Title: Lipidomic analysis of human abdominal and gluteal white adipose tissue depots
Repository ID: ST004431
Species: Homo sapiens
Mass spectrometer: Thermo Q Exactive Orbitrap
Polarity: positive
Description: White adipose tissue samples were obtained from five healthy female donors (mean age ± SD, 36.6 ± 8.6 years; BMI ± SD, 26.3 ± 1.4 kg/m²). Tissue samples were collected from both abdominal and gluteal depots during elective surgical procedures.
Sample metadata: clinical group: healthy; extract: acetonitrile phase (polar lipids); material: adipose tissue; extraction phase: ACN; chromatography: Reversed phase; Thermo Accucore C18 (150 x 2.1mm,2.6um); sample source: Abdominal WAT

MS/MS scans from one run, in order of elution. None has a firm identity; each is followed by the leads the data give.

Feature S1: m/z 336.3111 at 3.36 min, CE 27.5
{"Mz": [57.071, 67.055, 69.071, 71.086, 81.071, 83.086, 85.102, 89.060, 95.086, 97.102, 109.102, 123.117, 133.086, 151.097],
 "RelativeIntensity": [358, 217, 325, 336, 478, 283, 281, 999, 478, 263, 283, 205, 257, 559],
 "ann": ["C4H9+", "C5H7+", "C5H9+", "C5H11+", "C6H9+", "C6H11+", "C6H13+", "", "C7H11+", "C7H13+", "C8H13+", "C9H15+", "", "C6H15O4+"]}
ID: [M+NH4]+ of C18H38O4; probably Triethylene Glycol Monododecyl Ether, CCCCCCCCCCCCOCCOCCOCCO or a near isomer. The spectrum may be mixed.
Chance of each structure for C18H38O4 [M+NH4]+: Triethylene Glycol Monododecyl Ether, CCCCCCCCCCCCOCCOCCOCCO 44%; something else 56%

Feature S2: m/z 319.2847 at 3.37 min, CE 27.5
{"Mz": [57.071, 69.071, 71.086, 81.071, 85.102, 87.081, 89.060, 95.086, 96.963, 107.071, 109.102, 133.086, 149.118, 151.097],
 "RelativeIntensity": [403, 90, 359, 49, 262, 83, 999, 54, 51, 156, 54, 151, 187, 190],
 "ann": ["C4H9+", "C5H9+", "C5H11+", "C6H9+", "C6H13+", "C5H11O+", "", "C7H11+", "", "C4H11O3+", "C8H13+", "", "C7H17O3+", "C6H15O4+"]}
ID: [M+H]+ of C18H38O4; a weak lead is Triethylene Glycol Monododecyl Ether, CCCCCCCCCCCCOCCOCCOCCO or something close to it. Class: Organooxygen compounds.
Chance of each structure for C18H38O4 [M+H]+: Triethylene Glycol Monododecyl Ether, CCCCCCCCCCCCOCCOCCOCCO 56%; something else 44%

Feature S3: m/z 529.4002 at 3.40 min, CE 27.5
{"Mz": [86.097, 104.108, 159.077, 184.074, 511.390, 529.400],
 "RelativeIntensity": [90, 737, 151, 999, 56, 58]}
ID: Formula candidates: C32H53N2O4+ (83% of fragment height). The first would be C32H52N2O4 as [M+H]+. Under C32H53N2O4+: main product ions: 511.390 C32H51N2O3+, 159.077 C6H11N2O3+, 104.108 C5H14NO+, 86.097 C5H12N+. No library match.

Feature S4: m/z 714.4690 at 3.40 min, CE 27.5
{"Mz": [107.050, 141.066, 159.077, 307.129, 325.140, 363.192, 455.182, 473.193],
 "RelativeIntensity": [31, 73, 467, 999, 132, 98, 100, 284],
 "ann": ["", "C6H9N2O2+", "C6H11N2O3+", "C15H19N2O5+", "C15H21N2O6+", "C19H27N2O5+", "", "C24H29N2O8+"]}
ID: Likely Antioxidant 697, CC(C)(C)c1cc(CCC(=O)OCCNC(=O)C(=O)NCCOC(=O)CCc2cc(C(C)(C)C)c(O)c(C(C)(C)C)c2)cc(C(C)(C)C)c1O (C40H60N2O8, [M+NH4]+). Class: Carboxylic acids and derivatives.
Chance of each structure for C40H60N2O8 [M+NH4]+: Antioxidant 697, CC(C)(C)c1cc(CCC(=O)OCCNC(=O)C(=O)NCCOC(=O)CCc2cc(C(C)(C)C)c(O)c(C(C)(C)C)c2)cc(C(C)(C)C)c1O 84%; something else 16%

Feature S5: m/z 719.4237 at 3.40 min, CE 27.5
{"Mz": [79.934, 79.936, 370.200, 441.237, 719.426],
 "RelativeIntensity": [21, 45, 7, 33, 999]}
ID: Best ion formula, uncertain: C40H60N2NaO8+. This ion alone may not settle the call.

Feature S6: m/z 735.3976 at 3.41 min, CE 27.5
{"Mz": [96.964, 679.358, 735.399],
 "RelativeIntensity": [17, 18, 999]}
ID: Best ion formula, uncertain: C40H60KN2O8+. This ion alone may not settle the call.

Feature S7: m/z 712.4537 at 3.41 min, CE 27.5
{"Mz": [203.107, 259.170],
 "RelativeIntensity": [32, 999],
 "ann": ["", "C17H23O2+"]}
ID: Best ion formula, uncertain: C40H62N3O8+. This ion alone may not settle the call.

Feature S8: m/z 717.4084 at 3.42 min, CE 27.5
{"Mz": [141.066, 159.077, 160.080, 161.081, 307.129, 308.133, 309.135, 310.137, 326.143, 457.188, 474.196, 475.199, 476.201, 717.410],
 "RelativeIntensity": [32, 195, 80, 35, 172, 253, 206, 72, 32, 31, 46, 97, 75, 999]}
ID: By mass alone: 159.077 C6H11N2O3+, 141.066 C6H9N2O2+. No formula scored well. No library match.
